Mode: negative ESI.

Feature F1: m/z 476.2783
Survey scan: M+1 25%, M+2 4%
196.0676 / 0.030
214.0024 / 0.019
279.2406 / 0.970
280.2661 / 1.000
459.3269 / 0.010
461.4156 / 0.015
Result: Best ion formula, uncertain: C23H43NO7P-. A better scan would help confirm this. Observed at 80.1 min. Energy setting: 35.

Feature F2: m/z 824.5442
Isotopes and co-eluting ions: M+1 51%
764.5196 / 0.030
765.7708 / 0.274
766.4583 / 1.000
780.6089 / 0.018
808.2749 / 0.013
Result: Best ion formula, uncertain: C45H79NO10P-. A better scan would help confirm this. Some main peaks are unassigned, so the spectrum may be mixed. Observed at 80.1 min. Energy setting: 35.

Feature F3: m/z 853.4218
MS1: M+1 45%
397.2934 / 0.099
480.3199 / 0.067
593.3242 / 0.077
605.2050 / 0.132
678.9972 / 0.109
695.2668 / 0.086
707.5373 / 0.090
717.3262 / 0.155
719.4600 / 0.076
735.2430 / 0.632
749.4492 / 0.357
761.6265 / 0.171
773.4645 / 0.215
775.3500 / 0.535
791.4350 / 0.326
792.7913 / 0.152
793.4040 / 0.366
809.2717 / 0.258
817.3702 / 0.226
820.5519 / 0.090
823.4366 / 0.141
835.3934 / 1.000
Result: Neutral losses: C2H4O2 to 793.4040, SO3 to 773.4645. No formula scored well. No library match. Observed at 80.1 min. Energy setting: 35.

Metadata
Listed for the study as a whole: Petroselinum crispum, blank sample
Instrument: LTQ-FT (Thermo Fisher Scientific)
Run details: treatment: greenhouse grown, 34S labeled; tissue: shoot; organism: Petroselinum crispum; cultivar: Paramount
Project: LC-MS analysis of parsley
